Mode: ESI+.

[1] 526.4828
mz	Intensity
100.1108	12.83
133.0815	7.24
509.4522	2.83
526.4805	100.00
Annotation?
Tentative composition C32H64NO4+. This scan alone may not settle the call. tR 326 s.

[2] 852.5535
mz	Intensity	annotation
184.0878	10.59
669.4833	34.77
793.4778	9.77	C45H71NaO8P+ loss of C3H9N
794.5675	4.89
834.5914	15.03
852.5543	100.00	precursor
Identity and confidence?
Tentative composition C48H80NNaO8P+. Likely class: Glycerophospholipids. tR 346 s.

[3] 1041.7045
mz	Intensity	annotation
264.2704	5.59	C18H34N+
502.4958	4.49	C34H64NO+
520.5084	46.63
538.5207	12.29
682.5728	3.80
725.5947	2.44
844.6171	12.81	C46H86NO12+ loss of C6H15NO6
862.6031	3.23
862.6317	4.50	C46H88NO13+ loss of C6H13NO5
1006.6705	62.40	C52H96NO17+ loss of H2O + NH3
1024.6791	100.00	C52H98NO18+ loss of NH3
1041.7109	4.90	precursor
What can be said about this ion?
Ion C52H101N2O18+, likely [M+NH4]+ of C52H97NO18; structure open. Likely class: Sphingolipids. tR 340 s.
Possible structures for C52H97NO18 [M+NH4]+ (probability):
- 30% CCCCCCCCCCCCCC=CC(O)C(COC1OC(CO)C(OC2OC(CO)C(OC3OC(CO)C(O)C(O)C3O)C(O)C2O)C(O)C1O)NC(=O)CCCCCCCCCCCCCCC
- 9% iGb3Cer d18:0/16:1, CCCCCCCCCC=CCCCCC(=O)NC(COC1OC(CO)C(OC2OC(CO)C(O)C(OC3OC(CO)C(O)C(O)C3O)C2O)C(O)C1O)C(O)CCCCCCCCCCCCCCC
- 6% CCCCCCCCCCCCCC=CC(O)C(COC1OC(COC2OC(COC3OC(CO)C(O)C(O)C3O)C(O)C(O)C2O)C(O)C(O)C1O)NC(=O)CCCCCCCCCCCCCCC
- 3% CCCCCCCCCCC=CCCCCCCCCCCCC(=O)NC(COC1OC(CO)C(OC2OC(CO)C(OC3OC(CO)C(O)C(O)C3O)C(O)C2O)C(O)C1O)C(O)CCCCCCC
- 52% something else

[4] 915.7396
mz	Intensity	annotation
184.0759	6.38
469.3240	20.08
469.3640	100.00	C29H50NaO3+
637.4911	3.40
637.5196	3.40
638.5197	48.78
898.5246	15.11
898.5528	10.08
915.7368	19.04	precursor
What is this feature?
Tentative composition C58H100NaO6+. tR 328 s.

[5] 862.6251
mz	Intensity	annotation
252.2701	2.48
264.2691	29.64	C18H34N+
282.2795	3.47
490.5014	2.70
502.4998	13.89	C34H64NO+
504.5120	2.20
520.5098	95.85	C34H66NO2+
538.5213	14.64	C34H68NO3+
677.5551	2.37
682.5593	4.51	C40H76NO7+ loss of C6H12O6
844.6130	100.00	C46H86NO12+ loss of H2O
862.6231	96.78	precursor
What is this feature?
Tentatively the lipid Hex2Cer 34:1;O2 (C46H87NO13, [M+H]+). tR 353 s.

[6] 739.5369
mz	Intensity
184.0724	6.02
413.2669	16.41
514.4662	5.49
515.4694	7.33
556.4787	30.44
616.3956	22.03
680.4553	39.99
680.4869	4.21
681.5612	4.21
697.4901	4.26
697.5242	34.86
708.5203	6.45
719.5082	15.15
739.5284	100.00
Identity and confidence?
Mass differences fit C2H2O to 697.5242, C3H6 to 697.4901. tR 301 s.

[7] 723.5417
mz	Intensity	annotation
540.4754	23.99
664.4679	32.28	C36H68NNaO6P+ loss of C3H9N
723.5413	100.00	precursor
Which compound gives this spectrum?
Tentatively the lipid SM 34:2;O2 (C39H77N2O6P, [M+Na]+). tR 313 s.

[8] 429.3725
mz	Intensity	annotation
137.0953	7.76	C9H13O+
165.0906	100.00	C10H13O2+
184.0652	3.60
383.3265	2.60
429.3746	53.52	precursor
Identity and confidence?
Ion C29H49O2+, likely [M+H]+ of C29H48O2; structure open. Likely class: Prenol lipids. tR 295 s.
Possible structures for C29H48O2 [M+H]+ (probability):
- 19% Cc1c(C)c2c(c(C)c1O)CCC(C)(C=CCC(C)CCCC(C)CCCC(C)C)O2
- 5% Cc1c(C)c2c(c(C)c1O)CCC(C)(CCCC(C)CCCC(C)CCC1CC1C)O2
- 4% C=C(C)C(CCC(C)CCCC(C)C)CCC1(C)CCc2c(C)c(O)c(C)c(C)c2O1
- 3% CCCCCCCCCCCCCC=CCC1(C)CCc2c(C)c(O)c(C)c(C)c2O1
- 69% something else

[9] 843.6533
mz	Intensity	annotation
184.0737	21.69	C5H15NO4P+
586.2468	2.81
703.5917	16.42
744.5726	3.16
756.5059	5.32
756.5554	100.00	C42H79NO8P+ loss of C5H13N
756.6063	2.13
785.5660	5.42
What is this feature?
Ion C47H92N2O8P+, likely [M+NH4]+ of C47H88NO8P; structure open. tR 345 s.

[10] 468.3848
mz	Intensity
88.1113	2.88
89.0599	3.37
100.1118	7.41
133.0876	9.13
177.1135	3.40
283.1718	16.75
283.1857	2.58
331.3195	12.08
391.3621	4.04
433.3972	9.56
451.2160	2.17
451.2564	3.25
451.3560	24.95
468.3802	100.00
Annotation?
By mass alone: 100.1118 C6H14N+, 89.0599 C4H9O2+, 88.1113 C5H14N+. tR 299 s.

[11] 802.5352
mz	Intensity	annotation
146.9816	0.76	C2H5NaO4P+
184.0737	1.65
597.4860	1.52
619.4699	12.70
703.5748	0.59
743.4625	14.04	C41H69NaO8P+ loss of C3H9N
802.5377	100.00	precursor
Annotation?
Probably PC 36:5, C44H78NO8P, as [M+Na]+. tR 342 s.

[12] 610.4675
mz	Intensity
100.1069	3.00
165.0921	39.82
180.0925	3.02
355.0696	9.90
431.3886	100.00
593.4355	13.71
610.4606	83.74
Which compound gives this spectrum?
Ranked ion formulas (unconfirmed): C35H64NO7+, score 0.37. tR 296 s.

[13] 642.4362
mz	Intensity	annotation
105.0712	17.72
385.2933	7.16	C22H41O5+
505.3541	6.56	C30H49O6+ loss of C8H11NO
519.3275	11.22
625.4090	100.00	C38H57O7+ loss of NH3
642.4305	47.14	precursor
What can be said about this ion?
Tentative composition C38H60NO7+. tR 296 s.
Possible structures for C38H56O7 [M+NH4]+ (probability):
- 10% CCCCCCCCCCCCCCCC(=O)OCC(O)C1OC(c2ccc(C)cc2)OC2COC(c3ccc(C)cc3)OC21 (in silico)
- 90% something else

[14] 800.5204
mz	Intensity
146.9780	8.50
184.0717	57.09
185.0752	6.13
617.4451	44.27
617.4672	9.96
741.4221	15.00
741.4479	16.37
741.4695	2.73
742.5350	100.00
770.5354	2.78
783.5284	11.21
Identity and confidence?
Composition C44H76NNaO8P+; not identified further. This scan alone may not settle the call. tR 327 s.

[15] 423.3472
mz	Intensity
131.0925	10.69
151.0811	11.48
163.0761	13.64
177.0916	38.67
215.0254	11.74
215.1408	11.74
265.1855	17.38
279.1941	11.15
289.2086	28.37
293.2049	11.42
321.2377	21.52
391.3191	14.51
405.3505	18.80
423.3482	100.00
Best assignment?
Tentative composition C26H47O4+. This scan alone may not settle the call. tR 295 s.

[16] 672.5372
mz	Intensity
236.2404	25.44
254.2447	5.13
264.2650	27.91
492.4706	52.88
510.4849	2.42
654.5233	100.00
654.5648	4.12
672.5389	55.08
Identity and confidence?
Tentative composition C38H74NO8+. This scan alone may not settle the call. tR 327 s.

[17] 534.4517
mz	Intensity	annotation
88.0769	9.62	C4H10NO+
88.1119	18.87	C5H14N+
106.0891	8.53
165.0902	10.63
363.1621	2.63
397.0283	5.50
534.4527	100.00	precursor
Which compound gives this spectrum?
Tentative composition C33H60NO4+. This scan alone may not settle the call. tR 321 s.

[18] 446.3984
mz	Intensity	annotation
81.0710	3.66
137.0939	4.44
139.0729	11.28
164.1029	4.07
165.0893	76.01
205.1094	6.21
217.1268	4.79
290.2925	9.69
307.2944	13.30
308.3033	17.88
418.3807	18.69	C28H50O2+•
428.3549	10.98
428.3875	100.00	C29H50NO+ loss of H2O
429.3738	34.97	C29H49O2+ loss of NH3
Annotation?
Tentative composition C29H52NO2+. This ion alone may not settle the call. tR 300 s.

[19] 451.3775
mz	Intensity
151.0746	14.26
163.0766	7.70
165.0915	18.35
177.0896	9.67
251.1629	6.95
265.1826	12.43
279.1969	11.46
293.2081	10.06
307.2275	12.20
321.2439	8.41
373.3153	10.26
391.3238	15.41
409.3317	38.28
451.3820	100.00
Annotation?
Ranked ion formulas (unconfirmed): C28H51O4+, score 0.59. The first would be C28H50O4 as [M+H]+. Under C28H51O4+: fragments: 409.3317 C25H45O4+, 391.3238 C25H43O3+, 321.2439 C20H33O3+, 307.2275 C19H31O3+, 279.1969 C17H27O3+, 251.1629 C15H23O3+, 165.0915 C10H13O2+, 163.0766 C10H11O2+, 151.0746 C9H11O2+. Mass differences fit C3H6 to 409.3317. tR 331 s.

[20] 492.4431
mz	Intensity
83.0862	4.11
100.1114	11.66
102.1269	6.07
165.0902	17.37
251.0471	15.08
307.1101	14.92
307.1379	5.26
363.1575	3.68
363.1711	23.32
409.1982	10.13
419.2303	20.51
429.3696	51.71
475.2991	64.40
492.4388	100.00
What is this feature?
Tentative composition C31H58NO3+. This scan alone may not settle the call. tR 326 s.

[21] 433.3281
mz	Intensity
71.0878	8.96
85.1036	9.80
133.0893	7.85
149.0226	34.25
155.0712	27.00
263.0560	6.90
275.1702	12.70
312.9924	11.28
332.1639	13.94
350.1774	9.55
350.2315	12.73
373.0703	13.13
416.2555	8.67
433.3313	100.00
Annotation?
By mass alone: 155.0712 C8H11O3+. tR 298 s.

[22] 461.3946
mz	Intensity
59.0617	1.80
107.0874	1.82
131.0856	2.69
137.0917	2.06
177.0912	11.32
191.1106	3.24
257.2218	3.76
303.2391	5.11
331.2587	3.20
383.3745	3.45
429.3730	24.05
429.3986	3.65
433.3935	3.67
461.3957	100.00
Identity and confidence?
By mass alone: 131.0856 C10H11+. tR 321 s.

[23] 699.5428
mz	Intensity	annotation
119.0846	1.22
146.9809	1.45
414.3300	0.73
494.4912	2.66	C32H64NO2+
516.4734	14.14
640.4705	29.79	C34H68NNaO6P+ loss of C3H9N
654.4426	1.48
699.5372	100.00	precursor
Annotation?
Ion C37H77N2NaO6P+, likely [M+Na]+ of C37H77N2O6P; structure open. tR 321 s.

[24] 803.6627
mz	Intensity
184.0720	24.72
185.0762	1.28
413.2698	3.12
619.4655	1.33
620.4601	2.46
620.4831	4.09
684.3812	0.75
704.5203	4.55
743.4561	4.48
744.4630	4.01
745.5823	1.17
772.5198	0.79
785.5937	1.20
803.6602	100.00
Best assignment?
Tentative composition C45H92N2O7P+. This scan alone may not settle the call. tR 322 s.

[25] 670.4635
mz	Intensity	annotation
105.0703	13.55	C8H9+
129.0471	3.07
411.3251	2.47
413.3249	5.22	C24H45O5+
533.3694	4.68
533.4160	2.50
547.3546	16.43	C31H49NO7+•
653.4411	100.00	C40H61O7+ loss of NH3
670.4659	44.17	precursor
Best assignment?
Tentatively CCCCCCCCCCCCCCCCCC(=O)OCC(O)C1OC(c2ccc(C)cc2)OC2COC(c3ccc(C)cc3)OC21 or a related isomer (C40H60O7, [M+NH4]+). tR 341 s.
Possible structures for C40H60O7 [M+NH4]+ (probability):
- 58% CCCCCCCCCCCCCCCCCC(=O)OCC(O)C1OC(c2ccc(C)cc2)OC2COC(c3ccc(C)cc3)OC21
- 42% something else

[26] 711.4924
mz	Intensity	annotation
59.0629	5.22
528.4807	11.27	C35H62NO2+ loss of C7H5NO5
652.4612	1.52	C40H62NO6+ loss of C2H5NO
652.4846	4.17	C40H64N2O5+•
711.4971	100.00	precursor
Which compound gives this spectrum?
Tentative composition C42H67N2O7+. This ion alone may not settle the call. tR 341 s.

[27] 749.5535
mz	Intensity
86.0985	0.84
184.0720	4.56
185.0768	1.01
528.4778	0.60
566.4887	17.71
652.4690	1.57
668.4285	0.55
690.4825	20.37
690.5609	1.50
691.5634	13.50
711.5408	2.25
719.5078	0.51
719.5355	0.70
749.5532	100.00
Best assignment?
Ion C41H79N2NaO6P+, likely [M+Na]+ of C41H79N2O6P; structure open. tR 327 s.

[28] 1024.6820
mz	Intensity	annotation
252.2693	2.07
264.2683	11.94	C18H34N+
502.5004	10.22	C34H64NO+
504.5154	2.05
520.5099	80.71
538.5187	16.78
682.5648	7.88	C40H76NO7+
700.5645	6.16
778.5345	3.47
844.6099	20.35
862.6228	12.72	C46H88NO13+ loss of C6H10O5
1006.6652	98.19	C52H96NO17+ loss of H2O
1024.6783	100.00	precursor
Identity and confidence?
Tentatively iGb3Cer d18:1/16:0, CCCCCCCCCCCCCC=CC(O)C(COC1OC(CO)C(OC2OC(CO)C(O)C(OC3OC(CO)C(O)C(O)C3O)C2O)C(O)C1O)NC(=O)CCCCCCCCCCCCCCC or a related isomer (C52H97NO18, [M+H]+). Likely class: Sphingolipids. tR 340 s.
Possible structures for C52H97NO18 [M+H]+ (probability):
- 27% CCCCCCCCCCCCCC=CC(O)C(COC1OC(CO)C(OC2OC(CO)C(OC3OC(CO)C(O)C(O)C3O)C(O)C2O)C(O)C1O)NC(=O)CCCCCCCCCCCCCCC
- 7% iGb3Cer d18:1/16:0, CCCCCCCCCCCCCC=CC(O)C(COC1OC(CO)C(OC2OC(CO)C(O)C(OC3OC(CO)C(O)C(O)C3O)C2O)C(O)C1O)NC(=O)CCCCCCCCCCCCCCC
- 4% CCCCCCCCCCCCCC=CC(O)C(COC1OC(COC2OC(COC3OC(CO)C(O)C(O)C3O)C(O)C(O)C2O)C(O)C(O)C1O)NC(=O)CCCCCCCCCCCCCCC
- 62% something else

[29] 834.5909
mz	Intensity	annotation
236.2378	16.81	C16H30N+
254.2483	2.42
264.2703	11.56	C18H34N+
462.4685	3.02
474.4683	14.54	C32H60NO+
492.4777	95.36	C32H62NO2+
510.4896	15.53	C32H64NO3+
654.5314	4.76	C38H72NO7+ loss of C6H12O6
774.5093	2.73
816.5840	100.00	C44H82NO12+ loss of H2O
834.5960	85.89	precursor
Best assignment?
Tentatively the lipid Hex2Cer 32:1;O2 (C44H83NO13, [M+H]+). tR 306 s.

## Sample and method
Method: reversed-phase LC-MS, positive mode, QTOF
Run type: pooled QC
Project: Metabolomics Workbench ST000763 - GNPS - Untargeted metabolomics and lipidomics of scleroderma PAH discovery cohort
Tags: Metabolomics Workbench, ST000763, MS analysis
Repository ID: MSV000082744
